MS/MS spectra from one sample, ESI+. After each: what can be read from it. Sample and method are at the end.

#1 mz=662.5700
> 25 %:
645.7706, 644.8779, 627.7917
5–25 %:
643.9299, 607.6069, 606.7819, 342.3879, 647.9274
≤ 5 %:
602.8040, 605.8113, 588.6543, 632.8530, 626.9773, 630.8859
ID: Reads as inorganic or metal-containing ion. Observed at 62.7 min.

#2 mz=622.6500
> 25 %:
622.6495 [precursor]
5–25 %:
604.6406 [C41H82NO+ (H2O lost)]
≤ 5 %:
566.3469, 530.5007, 340.2930, 339.2899, 265.2529 [C18H33O+], 604.5402, 266.2567, 97.1014 [C7H13+], 95.0856 [C7H11+], 135.1170 [C10H15+], 109.1012 [C8H13+], 121.1014 [C9H13+]
ID: Ion formula probably C41H84NO2+. Observed at 62.3 min.

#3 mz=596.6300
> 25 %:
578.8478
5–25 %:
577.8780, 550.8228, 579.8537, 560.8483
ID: Reads as inorganic or metal-containing ion. Observed at 62.1 min.

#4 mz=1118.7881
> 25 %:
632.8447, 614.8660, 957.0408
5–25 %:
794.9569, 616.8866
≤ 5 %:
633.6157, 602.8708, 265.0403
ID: Ion formula C60H112NO17+; adduct and structure open. This scan alone may not settle the call. Some main peaks are unassigned, so the spectrum may be mixed. Observed at 62.2 min.

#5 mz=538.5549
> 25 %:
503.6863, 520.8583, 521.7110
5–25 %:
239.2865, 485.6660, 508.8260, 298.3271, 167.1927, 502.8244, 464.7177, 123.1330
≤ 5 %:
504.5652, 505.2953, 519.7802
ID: Ion formula C35H72NO2+; adduct and structure open. This scan alone may not settle the call. Observed at 62.4 min.

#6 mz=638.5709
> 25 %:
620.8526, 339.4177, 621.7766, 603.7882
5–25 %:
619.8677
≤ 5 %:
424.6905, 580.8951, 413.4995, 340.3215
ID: Ion formula C39H76NO5+; adduct and structure open. This scan alone may not settle the call. Some main peaks are unassigned, so the spectrum may be mixed. Observed at 62.0 min.

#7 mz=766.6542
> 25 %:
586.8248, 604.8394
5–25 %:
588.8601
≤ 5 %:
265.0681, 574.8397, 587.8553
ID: Ion formula C46H88NO7+; adduct and structure open. This scan alone may not settle the call. Some main peaks are unassigned, so the spectrum may be mixed. Observed at 62.0 min.

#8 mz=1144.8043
> 25 %:
292.2997 [C20H38N+], 264.2685 [C18H34N+]
5–25 %:
310.3103 [C20H40NO+], 280.2996 [C19H38N+], 658.6492 [C44H84NO2+], 642.6539 [C44H84NO+], 282.2790 [C18H36NO+], 252.2683 [C17H34N+], 640.6382 [C44H82NO+]
≤ 5 %:
628.6378, 97.0285, 127.0390, 145.0494
ID: Ion formula probably C62H114NO17+. Observed at 62.0 min.

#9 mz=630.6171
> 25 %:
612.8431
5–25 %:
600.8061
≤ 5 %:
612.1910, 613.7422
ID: Reads as inorganic or metal-containing ion. Observed at 61.9 min.

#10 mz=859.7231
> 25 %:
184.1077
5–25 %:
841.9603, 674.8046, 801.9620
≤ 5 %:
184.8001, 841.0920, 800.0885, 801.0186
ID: Ion formula probably C49H100N2O7P+. This scan alone may not settle the call. Observed at 62.5 min.

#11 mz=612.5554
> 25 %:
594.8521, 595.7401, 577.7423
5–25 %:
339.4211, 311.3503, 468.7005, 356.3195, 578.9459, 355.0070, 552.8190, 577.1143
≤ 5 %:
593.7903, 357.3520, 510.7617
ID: Ion formula probably C37H74NO5+. Some main peaks are unassigned, so the spectrum may be mixed. Observed at 62.2 min.

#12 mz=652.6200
> 25 %:
634.6121 [C41H80NO3+ (H2O lost)], 300.2895 [C18H38NO2+], 282.2791 [C18H36NO+]
5–25 %:
264.2685 [C18H34N+], 318.3003 [C18H40NO3+], 616.6016 [C41H78NO2+ (2 H2O lost)], 265.2523 [C18H33O+], 311.2943 [C20H39O2+]
≤ 5 %:
297.2787 [C19H37O2+], 335.3310 [C23H43O+], 394.3664
ID: A weak lead: Cer 41:1;O3, C41H81NO4, [M+H]+. Observed at 62.1 min.

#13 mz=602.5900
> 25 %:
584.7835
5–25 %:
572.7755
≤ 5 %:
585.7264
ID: Reads as inorganic or metal-containing ion. Observed at 62.2 min.

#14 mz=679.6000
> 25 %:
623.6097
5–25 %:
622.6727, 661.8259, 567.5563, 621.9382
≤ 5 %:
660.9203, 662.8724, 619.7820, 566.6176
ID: Reads as inorganic or metal-containing ion. Observed at 62.2 min.

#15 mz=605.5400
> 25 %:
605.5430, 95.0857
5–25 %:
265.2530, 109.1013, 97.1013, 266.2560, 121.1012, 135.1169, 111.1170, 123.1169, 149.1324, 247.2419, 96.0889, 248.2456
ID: Low-mass fragments fit 149.1324 C11H17+, 135.1169 C10H15+, 123.1169 C9H15+, 121.1012 C9H13+, 111.1170 C8H15+, 109.1013 C8H13+, 97.1013 C7H13+, 95.0857 C7H11+. Ranked ion formulas (unconfirmed): C39H74O2P+ 0.50; C41H69N2O+ 0.49. The first would be C39H73O2P as [M+H]+. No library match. Observed at 62.3 min.

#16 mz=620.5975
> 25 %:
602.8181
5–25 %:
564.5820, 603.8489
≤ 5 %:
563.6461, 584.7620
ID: Reads as inorganic or metal-containing ion. Observed at 62.2 min.

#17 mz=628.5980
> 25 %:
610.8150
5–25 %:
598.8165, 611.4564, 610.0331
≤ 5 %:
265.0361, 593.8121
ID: Reads as inorganic or metal-containing ion. This scan alone may not settle the call. Observed at 62.7 min.

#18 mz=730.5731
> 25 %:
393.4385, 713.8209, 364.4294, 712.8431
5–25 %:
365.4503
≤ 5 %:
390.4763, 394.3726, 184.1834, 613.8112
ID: Ion formula C41H81NO7P+; adduct and structure open. This scan alone may not settle the call. Some main peaks are unassigned, so the spectrum may be mixed. Observed at 62.0 min.

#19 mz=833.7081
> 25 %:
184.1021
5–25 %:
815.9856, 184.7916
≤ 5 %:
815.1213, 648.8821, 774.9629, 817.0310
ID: Ion formula probably C47H98N2O7P+. This scan alone may not settle the call. Observed at 62.6 min.

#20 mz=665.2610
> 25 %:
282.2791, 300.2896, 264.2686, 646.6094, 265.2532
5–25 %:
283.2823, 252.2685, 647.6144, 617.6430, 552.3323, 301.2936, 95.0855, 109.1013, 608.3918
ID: Low-mass fragments fit 109.1013 C8H13+, 95.0855 C7H11+. Formula: undetermined. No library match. Observed at 62.3 min.

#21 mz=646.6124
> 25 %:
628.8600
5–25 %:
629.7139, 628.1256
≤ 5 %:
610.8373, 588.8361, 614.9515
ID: Reads as inorganic or metal-containing ion. Observed at 62.7 min.

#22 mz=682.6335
> 25 %:
282.2792 [C18H36NO+], 300.2897 [C18H38NO2+], 264.2686 [C18H34N+], 664.6210 [C42H82NO4+ (H2O lost)], 646.6118 [C42H80NO3+ (2 H2O lost)]
5–25 %:
265.2526 [C18H33O+], 252.2684 [C17H34N+], 95.0856 [C7H11+], 318.3005 [C18H40NO3+]
≤ 5 %:
424.3783 [C26H50NO3+], 109.1012 [C8H13+], 628.6019 [C42H78NO2+ (3 H2O lost)], 270.2791 [C17H36NO+], 97.1013
ID: A weak lead: Cer 42:1;O4, C42H83NO5, [M+H]+. Observed at 62.2 min.

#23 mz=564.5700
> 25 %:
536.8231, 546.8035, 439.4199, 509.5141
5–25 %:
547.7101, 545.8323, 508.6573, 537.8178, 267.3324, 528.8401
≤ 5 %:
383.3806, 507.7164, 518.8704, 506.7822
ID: Reads as inorganic or metal-containing ion. Observed at 62.5 min.

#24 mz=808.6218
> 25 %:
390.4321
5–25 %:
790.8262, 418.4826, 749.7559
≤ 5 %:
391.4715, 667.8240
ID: Ion formula probably C47H87NO7P+. This scan alone may not settle the call. Some main peaks are unassigned, so the spectrum may be mixed. Observed at 62.5 min.

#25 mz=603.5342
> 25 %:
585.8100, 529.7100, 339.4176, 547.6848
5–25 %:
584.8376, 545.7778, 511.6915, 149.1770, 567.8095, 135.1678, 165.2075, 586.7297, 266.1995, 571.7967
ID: Reads as inorganic or metal-containing ion. Observed at 62.0 min.

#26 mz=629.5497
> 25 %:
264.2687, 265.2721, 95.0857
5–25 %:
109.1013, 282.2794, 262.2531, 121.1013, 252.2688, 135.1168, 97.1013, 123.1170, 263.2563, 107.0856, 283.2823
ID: Reads as inorganic or metal-containing ion. This scan alone may not settle the call. Observed at 62.6 min.

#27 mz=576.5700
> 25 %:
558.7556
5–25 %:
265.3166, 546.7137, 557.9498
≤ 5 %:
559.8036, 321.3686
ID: Reads as inorganic or metal-containing ion. Observed at 62.1 min.

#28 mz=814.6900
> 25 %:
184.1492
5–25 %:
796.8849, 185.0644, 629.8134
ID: Ion formula probably C51H92NO6+. Some main peaks are unassigned, so the spectrum may be mixed. Observed at 62.3 min.

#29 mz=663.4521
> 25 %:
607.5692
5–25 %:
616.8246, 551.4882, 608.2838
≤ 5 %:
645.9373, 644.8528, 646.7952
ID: Ion formula C42H64O4P+; adduct and structure open. This scan alone may not settle the call. Some main peaks are unassigned, so the spectrum may be mixed. Observed at 62.3 min.

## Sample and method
Organism: Homo sapiens
Mass spectrometer: LTQ Orbitrap Velos
Sample metadata: treatment: icMERS-CoV infection; material: primary human airway epithelial cells; time: 24 h; method: lipidomics LC-MS/MS positive mode, HSS T3 column, LTQ Orbitrap Velos
Data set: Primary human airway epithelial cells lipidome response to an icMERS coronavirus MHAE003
